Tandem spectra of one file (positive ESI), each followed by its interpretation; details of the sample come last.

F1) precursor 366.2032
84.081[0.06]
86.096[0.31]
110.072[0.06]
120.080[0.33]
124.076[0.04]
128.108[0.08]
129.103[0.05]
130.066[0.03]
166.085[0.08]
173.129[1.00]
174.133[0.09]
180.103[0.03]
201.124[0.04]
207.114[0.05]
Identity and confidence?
Tentatively Ser-Leu-Phe, CC(C)CC(NC(=O)C(N)CO)C(=O)NC(Cc1ccccc1)C(=O)O or a related isomer (C18H27N3O5, [M+H]+). Confidence 0.52. Retention 3.3 min.
Assigned peaks: 201.124 = C9H17N2O3+; 173.129 = C8H17N2O2+; 129.103 = C6H13N2O+; 128.108 = C7H14NO+; 124.076 = C7H10NO+; 120.080 = C8H10N+; 110.072 = C5H8N3+; 86.096 = C5H12N+; 84.081 = C5H10N+
Candidates for C18H27N3O5 [M+H]+, with the chance of each: Ser-Leu-Phe, CC(C)CC(NC(=O)C(N)CO)C(=O)NC(Cc1ccccc1)C(=O)O (0.26); Ser-Ile-Phe, CCC(C)C(NC(=O)C(N)CO)C(=O)NC(Cc1ccccc1)C(=O)O (0.07); none of these (0.67)

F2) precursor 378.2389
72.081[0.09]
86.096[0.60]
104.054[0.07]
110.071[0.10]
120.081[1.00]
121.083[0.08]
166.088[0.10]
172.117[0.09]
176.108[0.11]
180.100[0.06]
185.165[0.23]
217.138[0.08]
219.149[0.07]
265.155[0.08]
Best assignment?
C20H32N3O4+; most likely C20H31N3O4 as [M+H]+. No structure assigned. A better scan would help confirm this. Confidence 0.71. Retention 3.4 min.
Assigned peaks: 265.155 = C14H21N2O3+; 219.149 = C13H19N2O+; 185.165 = C10H21N2O+; 176.108 = C11H14NO+; 120.081 = C8H10N+; 110.071 = C5H8N3+; 86.096 = C5H12N+; 72.081 = C4H10N+
Candidates for C20H31N3O4 [M+H]+, with the chance of each: Phe-Val-Ile, CCC(C)C(NC(=O)C(NC(=O)C(N)Cc1ccccc1)C(C)C)C(=O)O (0.07); Leu-Val-Phe, CC(C)CC(N)C(=O)NC(C(=O)NC(Cc1ccccc1)C(=O)O)C(C)C (0.06); Leu-Phe-Val, CC(C)CC(N)C(=O)NC(Cc1ccccc1)C(=O)NC(C(=O)O)C(C)C (0.03); none of these (0.84)

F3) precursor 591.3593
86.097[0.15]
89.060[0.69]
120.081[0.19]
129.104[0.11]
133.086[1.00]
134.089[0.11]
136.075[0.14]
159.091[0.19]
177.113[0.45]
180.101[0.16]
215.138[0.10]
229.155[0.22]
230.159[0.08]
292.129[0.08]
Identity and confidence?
Fragments with one fitting formula: 159.091 C10H11N2+, 133.086 C6H13O3+, 120.081 C8H10N+, 89.060 C4H9O2+, 86.097 C5H12N+. Commonly read as 159.091 (tryptophan immonium), 133.086 (polyethylene glycol unit), 120.081 (phenylalanine immonium), though other structures fit. Retention 3.5 min.

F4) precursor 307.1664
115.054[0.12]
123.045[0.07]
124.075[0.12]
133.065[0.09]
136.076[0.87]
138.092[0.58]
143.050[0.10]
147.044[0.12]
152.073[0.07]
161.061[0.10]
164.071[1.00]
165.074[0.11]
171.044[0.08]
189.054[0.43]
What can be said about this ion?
Best ion formula, uncertain: C16H23N2O4+. A better scan would help confirm this. Confidence 0.88. Retention 3.5 min.
Assigned peaks: 189.054 = C11H9O3+; 164.071 = C9H10NO2+; 161.061 = C10H9O2+; 147.044 = C9H7O2+; 143.050 = C10H7O+; 138.092 = C8H12NO+; 136.076 = C8H10NO+; 133.065 = C9H9O+; 123.045 = C7H7O2+; 115.054 = C9H7+

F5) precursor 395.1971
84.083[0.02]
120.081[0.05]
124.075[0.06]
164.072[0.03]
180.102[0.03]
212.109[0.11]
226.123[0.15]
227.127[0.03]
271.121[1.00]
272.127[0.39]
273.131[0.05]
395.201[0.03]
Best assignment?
Best ion formula, uncertain: C23H27N2O4+. Confidence 0.81. Retention 3.5 min.
Assigned peaks: 395.201 = C23H27N2O4+ precursor; 271.121 = C16H17NO3+•; 226.123 = C15H16NO+; 124.075 = C7H10NO+; 120.081 = C8H10N+

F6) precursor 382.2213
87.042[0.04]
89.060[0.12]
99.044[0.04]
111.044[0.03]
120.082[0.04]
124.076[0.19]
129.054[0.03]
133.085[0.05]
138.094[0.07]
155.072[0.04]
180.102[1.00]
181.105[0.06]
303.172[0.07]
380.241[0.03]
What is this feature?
Best ion formula, uncertain: C20H32NO6+. A better scan would help confirm this. Confidence 0.66. Retention 3.6 min.
Assigned peaks: 180.102 = C10H14NO2+; 124.076 = C7H10NO+; 89.060 = C4H9O2+
Candidates for C20H33NO7 [M+H-H2O]+, with the chance of each: candoxatrilat, COCCOCC(CC1(C(=O)NC2CCC(C(=O)O)CC2)CCCC1)C(=O)O (0.18); none of these (0.82)

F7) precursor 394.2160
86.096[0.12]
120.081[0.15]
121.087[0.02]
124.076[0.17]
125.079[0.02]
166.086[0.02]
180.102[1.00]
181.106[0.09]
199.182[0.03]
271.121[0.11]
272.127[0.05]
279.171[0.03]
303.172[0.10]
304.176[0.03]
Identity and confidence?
Fragments with one fitting formula: 124.076 C7H10NO+, 120.081 C8H10N+, 86.096 C5H12N+. Retention 3.7 min.

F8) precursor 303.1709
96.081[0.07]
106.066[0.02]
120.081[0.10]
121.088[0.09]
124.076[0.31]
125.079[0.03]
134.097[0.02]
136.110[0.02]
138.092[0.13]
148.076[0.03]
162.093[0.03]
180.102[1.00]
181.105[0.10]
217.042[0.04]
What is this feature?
Best ion formula, uncertain: C17H23N2O3+. Confidence 0.53. Retention 3.9 min.
Assigned peaks: 180.102 = C10H14NO2+; 138.092 = C8H12NO+; 124.076 = C7H10NO+; 120.081 = C8H10N+; 96.081 = C6H10N+

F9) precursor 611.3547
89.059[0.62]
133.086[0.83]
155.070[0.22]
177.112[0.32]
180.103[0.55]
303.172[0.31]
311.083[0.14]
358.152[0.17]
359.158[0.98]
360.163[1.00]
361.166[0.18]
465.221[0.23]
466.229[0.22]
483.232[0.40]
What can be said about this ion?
Fragments with one fitting formula: 133.086 C6H13O3+, 89.059 C4H9O2+. Commonly read as 133.086 (polyethylene glycol unit), 89.059 (polyethylene glycol unit), though other structures fit. Retention 3.9 min.

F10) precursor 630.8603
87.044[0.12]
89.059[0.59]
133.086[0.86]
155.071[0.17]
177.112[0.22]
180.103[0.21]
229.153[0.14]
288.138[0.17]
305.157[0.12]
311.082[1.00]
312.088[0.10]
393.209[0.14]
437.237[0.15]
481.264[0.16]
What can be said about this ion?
Fragments with one fitting formula: 155.071 C8H11O3+, 89.059 C4H9O2+, 87.044 C4H7O2+. Commonly read as 89.059 (polyethylene glycol unit), though other structures fit. Retention 3.9 min.

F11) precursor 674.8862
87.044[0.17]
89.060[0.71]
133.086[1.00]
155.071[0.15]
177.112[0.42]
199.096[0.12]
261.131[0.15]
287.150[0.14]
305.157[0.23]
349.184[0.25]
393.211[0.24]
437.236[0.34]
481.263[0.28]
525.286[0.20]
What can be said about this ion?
Fragments with one fitting formula: 133.086 C6H13O3+, 89.060 C4H9O2+, 87.044 C4H7O2+. Commonly read as 133.086 (polyethylene glycol unit), 89.060 (polyethylene glycol unit), though other structures fit. Retention 4.0 min.

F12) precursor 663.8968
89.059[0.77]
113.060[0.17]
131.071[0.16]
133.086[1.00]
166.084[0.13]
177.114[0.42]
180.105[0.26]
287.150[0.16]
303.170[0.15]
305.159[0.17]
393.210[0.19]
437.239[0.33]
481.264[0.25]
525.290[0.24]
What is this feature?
Fragments with one fitting formula: 133.086 C6H13O3+, 113.060 C6H9O2+, 89.059 C4H9O2+. Commonly read as 133.086 (polyethylene glycol unit), 89.059 (polyethylene glycol unit), though other structures fit. Retention 4.0 min.

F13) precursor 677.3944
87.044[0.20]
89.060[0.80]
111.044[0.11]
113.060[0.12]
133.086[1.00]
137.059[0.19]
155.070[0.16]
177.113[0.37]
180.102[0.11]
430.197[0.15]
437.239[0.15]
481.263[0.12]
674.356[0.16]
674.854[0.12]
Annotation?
Fragments with one fitting formula: 155.070 C8H11O3+, 133.086 C6H13O3+, 113.060 C6H9O2+, 111.044 C6H7O2+, 89.060 C4H9O2+, 87.044 C4H7O2+. Commonly read as 133.086 (polyethylene glycol unit), 89.060 (polyethylene glycol unit), though other structures fit. Retention 4.0 min.

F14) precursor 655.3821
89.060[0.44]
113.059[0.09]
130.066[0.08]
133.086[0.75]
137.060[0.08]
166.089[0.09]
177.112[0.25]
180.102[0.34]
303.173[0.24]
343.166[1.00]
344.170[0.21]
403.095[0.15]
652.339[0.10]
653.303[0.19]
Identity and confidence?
Fragments with one fitting formula: 133.086 C6H13O3+, 89.060 C4H9O2+. Commonly read as 133.086 (polyethylene glycol unit), 89.060 (polyethylene glycol unit), though other structures fit. Retention 4.0 min.

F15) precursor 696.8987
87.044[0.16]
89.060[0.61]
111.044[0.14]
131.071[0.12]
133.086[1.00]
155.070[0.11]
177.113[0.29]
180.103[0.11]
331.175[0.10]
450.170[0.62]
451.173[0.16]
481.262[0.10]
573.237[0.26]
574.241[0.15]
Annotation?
Fragments with one fitting formula: 133.086 C6H13O3+, 131.071 C6H11O3+, 89.060 C4H9O2+, 87.044 C4H7O2+. Commonly read as 133.086 (polyethylene glycol unit), 89.060 (polyethylene glycol unit), though other structures fit. Retention 4.0 min.

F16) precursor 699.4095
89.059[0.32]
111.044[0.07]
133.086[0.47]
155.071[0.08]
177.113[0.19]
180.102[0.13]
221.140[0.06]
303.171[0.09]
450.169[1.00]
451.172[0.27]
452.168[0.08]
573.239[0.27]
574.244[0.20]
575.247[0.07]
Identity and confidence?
Fragments with one fitting formula: 155.071 C8H11O3+, 133.086 C6H13O3+, 111.044 C6H7O2+, 89.059 C4H9O2+. Commonly read as 133.086 (polyethylene glycol unit), 89.059 (polyethylene glycol unit), though other structures fit. Retention 4.1 min.

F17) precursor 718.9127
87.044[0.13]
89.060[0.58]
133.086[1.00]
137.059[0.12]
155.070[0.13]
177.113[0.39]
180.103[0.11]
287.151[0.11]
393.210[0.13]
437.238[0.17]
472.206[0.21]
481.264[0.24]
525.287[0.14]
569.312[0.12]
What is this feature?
Fragments with one fitting formula: 155.070 C8H11O3+, 133.086 C6H13O3+, 89.060 C4H9O2+, 87.044 C4H7O2+. Commonly read as 133.086 (polyethylene glycol unit), 89.060 (polyethylene glycol unit), though other structures fit. Retention 4.1 min.

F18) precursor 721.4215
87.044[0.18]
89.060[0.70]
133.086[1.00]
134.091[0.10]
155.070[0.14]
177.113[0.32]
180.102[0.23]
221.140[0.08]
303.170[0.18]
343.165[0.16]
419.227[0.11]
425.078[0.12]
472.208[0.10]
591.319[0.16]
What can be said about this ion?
Fragments with one fitting formula: 155.070 C8H11O3+, 89.060 C4H9O2+, 87.044 C4H7O2+. Commonly read as 89.060 (polyethylene glycol unit), though other structures fit. Retention 4.1 min.

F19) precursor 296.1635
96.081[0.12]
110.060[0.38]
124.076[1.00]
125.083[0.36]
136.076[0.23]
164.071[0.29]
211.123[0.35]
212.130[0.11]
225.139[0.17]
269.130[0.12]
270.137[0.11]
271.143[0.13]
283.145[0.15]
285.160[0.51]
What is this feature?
Fragments with one fitting formula: 136.076 C8H10NO+, 124.076 C7H10NO+, 110.060 C6H8NO+, 96.081 C6H10N+. Commonly read as 136.076 (tyrosine immonium), though other structures fit. Retention 4.1 min.

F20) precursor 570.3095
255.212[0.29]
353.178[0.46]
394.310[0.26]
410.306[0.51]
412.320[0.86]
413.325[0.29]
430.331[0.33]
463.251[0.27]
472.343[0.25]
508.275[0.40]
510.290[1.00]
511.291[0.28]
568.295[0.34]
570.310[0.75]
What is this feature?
C29H48NO8S+; most likely C29H47NO8S as [M+H]+. No structure assigned. Confidence 0.80. Retention 4.2 min.
Assigned peaks: 570.310 = C29H48NO8S+ precursor; 510.290 = C27H44NO6S+; 508.275 = C27H42NO6S+; 472.343 = C29H46NO4+; 463.251 = C26H39O5S+; 430.331 = C27H44NO3+; 412.320 = C27H42NO2+; 410.306 = C27H40NO2+; 394.310 = C27H40NO+; 353.178 = C19H29O4S+; 255.212 = C19H27+

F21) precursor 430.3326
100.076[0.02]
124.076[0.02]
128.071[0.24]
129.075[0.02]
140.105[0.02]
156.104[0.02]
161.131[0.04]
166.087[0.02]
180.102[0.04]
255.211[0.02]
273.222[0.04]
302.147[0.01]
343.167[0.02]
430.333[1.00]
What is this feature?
C27H44NO3+; most likely C27H43NO3 as [M+H]+. No structure assigned. Confidence 0.87. Retention 4.2 min.
Assigned peaks: 430.333 = C27H44NO3+ precursor; 273.222 = C19H29O+; 255.211 = C19H27+; 180.102 = C10H14NO2+; 128.071 = C6H10NO2+; 124.076 = C7H10NO+; 100.076 = C5H10NO+

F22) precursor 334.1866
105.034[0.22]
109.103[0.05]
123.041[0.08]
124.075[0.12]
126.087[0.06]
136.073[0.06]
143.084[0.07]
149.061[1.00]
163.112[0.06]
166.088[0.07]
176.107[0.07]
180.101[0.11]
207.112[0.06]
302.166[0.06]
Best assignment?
Not annotated. Retention 4.3 min.

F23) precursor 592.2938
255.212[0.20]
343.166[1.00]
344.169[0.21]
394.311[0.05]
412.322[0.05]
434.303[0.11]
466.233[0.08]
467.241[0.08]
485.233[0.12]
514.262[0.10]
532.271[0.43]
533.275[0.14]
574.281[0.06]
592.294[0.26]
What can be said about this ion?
C29H47NNaO8S+; most likely C29H47NO8S as [M+Na]+. No structure assigned. This ion alone may not settle the call. Confidence 0.70. Retention 4.5 min.
Assigned peaks: 592.294 = C29H47NNaO8S+ precursor; 574.281 = C29H45NNaO7S+; 532.271 = C27H43NNaO6S+; 485.233 = C26H38NaO5S+; 434.303 = C27H41NNaO2+; 412.322 = C27H42NO2+; 255.212 = C19H27+

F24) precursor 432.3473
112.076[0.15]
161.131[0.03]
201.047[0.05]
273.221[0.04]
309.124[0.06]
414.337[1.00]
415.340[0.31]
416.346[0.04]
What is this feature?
The ion is C27H46NO3+. A better scan would help confirm this. Confidence 0.97. Retention 4.5 min.
Assigned peaks: 414.337 = C27H44NO2+; 273.221 = C19H29O+; 112.076 = C6H10NO+

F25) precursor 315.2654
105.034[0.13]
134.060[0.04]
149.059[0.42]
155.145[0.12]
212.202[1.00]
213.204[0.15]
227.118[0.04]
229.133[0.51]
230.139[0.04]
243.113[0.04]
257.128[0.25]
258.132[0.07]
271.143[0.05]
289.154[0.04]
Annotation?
[M+H]+ of C17H34N2O3; best candidate, uncertain: 2-[3-(decanoylamino)propyl-dimethylazaniumyl]acetate, CCCCCCCCCC(=O)NCCC[N+](C)(C)CC(=O)[O-]. Confidence 0.66. Retention 4.6 min.
Assigned peaks: 212.202 = C13H26NO+; 149.059 = C9H9O2+; 105.034 = C7H5O+
Candidates for C17H34N2O3 [M+H]+, with the chance of each: 2-[3-(decanoylamino)propyl-dimethylazaniumyl]acetate, CCCCCCCCCC(=O)NCCC[N+](C)(C)CC(=O)[O-] (0.66); none of these (0.34)

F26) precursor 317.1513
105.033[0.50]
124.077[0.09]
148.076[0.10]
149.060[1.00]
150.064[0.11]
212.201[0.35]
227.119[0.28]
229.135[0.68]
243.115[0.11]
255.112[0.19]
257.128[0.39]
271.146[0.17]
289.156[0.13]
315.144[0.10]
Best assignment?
C17H21N2O4+; most likely C17H20N2O4 as [M+H]+. No structure assigned. A better scan would help confirm this. Confidence 0.74. Retention 4.6 min.
Assigned peaks: 257.128 = C15H17N2O2+; 255.112 = C15H15N2O2+; 227.119 = C14H15N2O+; 149.060 = C9H9O2+; 148.076 = C9H10NO+; 124.077 = C7H10NO+; 105.033 = C7H5O+

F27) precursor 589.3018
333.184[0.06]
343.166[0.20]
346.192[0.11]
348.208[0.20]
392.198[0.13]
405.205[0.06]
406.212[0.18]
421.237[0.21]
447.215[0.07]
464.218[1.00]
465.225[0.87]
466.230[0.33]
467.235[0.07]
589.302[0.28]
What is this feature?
C33H41N4O6+; most likely C33H40N4O6 as [M+H]+. No structure assigned. Confidence 0.87. Retention 4.6 min.
Assigned peaks: 589.302 = C33H41N4O6+ precursor; 465.225 = C26H31N3O5+•; 464.218 = C26H30N3O5+; 421.237 = C27H33O4+; 406.212 = C24H28N3O3+; 405.205 = C26H29O4+; 392.198 = C23H26N3O3+; 348.208 = C22H26N3O+; 346.192 = C22H24N3O+; 343.166 = C19H23N2O4+; 333.184 = C23H25O2+
Candidates for C33H40N4O6 [M+H]+, with the chance of each: CC=C1C(=CC2=NC(=Cc3[nH]c(CC4NC(=O)C(CC)=C4C)c(C)c3CCC(=O)O)C(CCC(=O)O)=C2C)NC(=O)C1C (in silico) (0.13); none of these (0.87)

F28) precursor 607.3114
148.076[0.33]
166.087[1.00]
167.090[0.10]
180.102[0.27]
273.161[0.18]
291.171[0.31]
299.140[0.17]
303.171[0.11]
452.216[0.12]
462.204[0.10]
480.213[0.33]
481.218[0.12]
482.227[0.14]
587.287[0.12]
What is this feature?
Best ion formula, uncertain: C33H43N4O7+. Likely class: Tetrapyrroles and derivatives. Confidence 0.88. Retention 4.7 min.
Assigned peaks: 482.227 = C26H32N3O6+; 480.213 = C26H30N3O6+; 462.204 = C26H28N3O5+; 303.171 = C17H23N2O3+; 299.140 = C17H19N2O3+; 291.171 = C16H23N2O3+; 273.161 = C16H21N2O2+; 180.102 = C10H14NO2+; 166.087 = C9H12NO2+; 148.076 = C9H10NO+

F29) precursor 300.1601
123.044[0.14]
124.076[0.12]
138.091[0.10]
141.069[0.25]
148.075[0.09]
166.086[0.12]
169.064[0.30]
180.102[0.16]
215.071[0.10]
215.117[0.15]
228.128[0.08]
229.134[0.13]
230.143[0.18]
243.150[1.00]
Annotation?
Best ion formula, uncertain: C18H22NO3+. Much of the strong signal is not assigned to this ion. Retention 4.9 min.

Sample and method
Organism or sample type: Homo sapiens
Mass spectrometer: maXis
Preparation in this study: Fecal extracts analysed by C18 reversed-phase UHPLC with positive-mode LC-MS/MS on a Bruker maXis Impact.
Study design: Human fecal samples were collected at baseline and after ketone supplementation added to a ketogenic diet. The untargeted metabolomics design compares the same participants before and after supplementation.
This injection: method: C18 RP-UHPLC, positive mode, Bruker maXis Impact; time: post supplementation; material: feces; treatment: ketone supplementation with ketogenic diet
Title: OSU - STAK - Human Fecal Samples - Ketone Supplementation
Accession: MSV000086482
